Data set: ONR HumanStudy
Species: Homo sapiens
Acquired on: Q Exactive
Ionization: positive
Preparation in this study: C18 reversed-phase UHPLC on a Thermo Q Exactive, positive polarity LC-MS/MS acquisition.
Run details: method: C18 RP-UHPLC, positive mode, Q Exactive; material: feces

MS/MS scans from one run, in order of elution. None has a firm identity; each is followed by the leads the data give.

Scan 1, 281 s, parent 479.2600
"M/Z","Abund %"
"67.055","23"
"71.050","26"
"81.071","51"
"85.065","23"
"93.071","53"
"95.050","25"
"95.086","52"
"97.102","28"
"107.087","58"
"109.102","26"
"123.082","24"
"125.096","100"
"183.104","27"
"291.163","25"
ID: By mass alone: 109.102 C8H13+, 107.087 C8H11+, 97.102 C7H13+, 95.086 C7H11+, 93.071 C7H9+, 81.071 C6H9+, 71.050 C4H7O+, 67.055 C5H7+. Ranked ion formulas (unconfirmed): C21H39N2O10+ (96% of fragment height).

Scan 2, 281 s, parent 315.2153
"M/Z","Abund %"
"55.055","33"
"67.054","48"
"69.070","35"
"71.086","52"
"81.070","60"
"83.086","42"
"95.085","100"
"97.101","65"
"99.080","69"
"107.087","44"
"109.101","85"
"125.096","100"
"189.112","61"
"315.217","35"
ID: Likely formula C17H30O5 ([M+H]+, ion C17H31O5+).
Peak assignments: m/z 315.217 C17H31O5+ (precursor); m/z 189.112 C9H17O4+; m/z 109.101 C8H13+; m/z 107.087 C8H11+; m/z 99.080 C6H11O+; m/z 97.101 C7H13+; m/z 95.085 C7H11+; m/z 83.086 C6H11+; m/z 81.070 C6H9+; m/z 71.086 C5H11+; m/z 69.070 C5H9+; m/z 67.054 C5H7+; m/z 55.055 C4H7+

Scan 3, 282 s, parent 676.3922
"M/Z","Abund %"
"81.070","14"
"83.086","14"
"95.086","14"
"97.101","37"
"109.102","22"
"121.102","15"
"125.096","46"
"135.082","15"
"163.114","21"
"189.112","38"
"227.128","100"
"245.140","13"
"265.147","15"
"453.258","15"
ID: By mass alone: 121.102 C9H13+, 109.102 C8H13+, 97.101 C7H13+, 95.086 C7H11+, 83.086 C6H11+, 81.070 C6H9+.

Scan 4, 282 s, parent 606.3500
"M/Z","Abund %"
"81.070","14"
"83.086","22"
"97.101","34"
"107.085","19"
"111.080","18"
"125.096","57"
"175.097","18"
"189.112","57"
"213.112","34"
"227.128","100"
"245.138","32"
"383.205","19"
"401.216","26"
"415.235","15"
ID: Tentative composition C29H52NO12+.
Peak assignments: m/z 415.235 C21H35O8+; m/z 401.216 C20H33O8+; m/z 383.205 C20H31O7+; m/z 245.138 C12H21O5+; m/z 227.128 C12H19O4+; m/z 213.112 C11H17O4+; m/z 189.112 C9H17O4+; m/z 175.097 C8H15O4+; m/z 111.080 C7H11O+; m/z 107.085 C8H11+; m/z 97.101 C7H13+; m/z 83.086 C6H11+; m/z 81.070 C6H9+

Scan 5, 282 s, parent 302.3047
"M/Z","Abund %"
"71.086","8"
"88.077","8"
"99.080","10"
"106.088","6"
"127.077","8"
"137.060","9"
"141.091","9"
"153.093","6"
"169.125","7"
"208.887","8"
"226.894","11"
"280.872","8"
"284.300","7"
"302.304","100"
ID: The ion is C18H40NO2+. This scan alone may not settle the call.

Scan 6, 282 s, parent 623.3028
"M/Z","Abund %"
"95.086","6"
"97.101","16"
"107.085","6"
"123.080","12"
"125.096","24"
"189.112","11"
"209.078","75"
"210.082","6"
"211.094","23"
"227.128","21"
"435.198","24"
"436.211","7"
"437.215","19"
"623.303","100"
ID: Tentative composition C30H48NaO12+.
Peak assignments: m/z 623.303 C30H48NaO12+ (precursor); m/z 227.128 C12H19O4+; m/z 211.094 C9H16NaO4+; m/z 209.078 C9H14NaO4+; m/z 189.112 C9H17O4+; m/z 107.085 C8H11+; m/z 97.101 C7H13+; m/z 95.086 C7H11+

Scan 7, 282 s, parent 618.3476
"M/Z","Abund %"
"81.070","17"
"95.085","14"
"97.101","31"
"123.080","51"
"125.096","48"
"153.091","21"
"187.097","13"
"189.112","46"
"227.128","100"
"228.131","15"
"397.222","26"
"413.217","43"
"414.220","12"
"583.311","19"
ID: Tentative composition C30H52NO12+. This ion alone may not settle the call.
Peak assignments: m/z 583.311 C30H47O11+ loss of H2O + NH3; m/z 413.217 C21H33O8+; m/z 397.222 C21H33O7+; m/z 227.128 C12H19O4+; m/z 189.112 C9H17O4+; m/z 187.097 C9H15O4+; m/z 153.091 C9H13O2+; m/z 97.101 C7H13+; m/z 95.085 C7H11+; m/z 81.070 C6H9+

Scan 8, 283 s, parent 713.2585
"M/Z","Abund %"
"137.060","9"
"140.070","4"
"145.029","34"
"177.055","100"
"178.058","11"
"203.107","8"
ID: Tentatively Boehmenan, COc1cc(C=CC(=O)OCCCc2cc(OC)c3c(c2)C(COC(=O)C=Cc2ccc(O)c(OC)c2)C(c2ccc(O)c(OC)c2)O3)ccc1O or a related isomer (C40H40O12, [M+H]+).
Peak assignments: m/z 203.107 C13H15O2+; m/z 177.055 C10H9O3+; m/z 145.029 C9H5O2+; m/z 137.060 C8H9O2+
Structure candidates, most likely first: COc1cc(C=CC(=O)OCCCc2ccc(OC)c3c2C(COC(=O)C=Cc2ccc(O)c(OC)c2)C(c2ccc(O)c(OC)c2)O3)ccc1O as [M+H]+ 0.15; Boehmenan, COc1cc(C=CC(=O)OCCCc2cc(OC)c3c(c2)C(COC(=O)C=Cc2ccc(O)c(OC)c2)C(c2ccc(O)c(OC)c2)O3)ccc1O as [M+H]+ 0.13; Erythro-carolignan E, COc1cc(C=CC(=O)OCCCc2ccc(OC(COC(=O)C=Cc3ccc(O)c(OC)c3)C(O)c3ccc(O)c(OC)c3)c(OC)c2)ccc1O as [M+H-H2O]+ 0.04; other 0.68
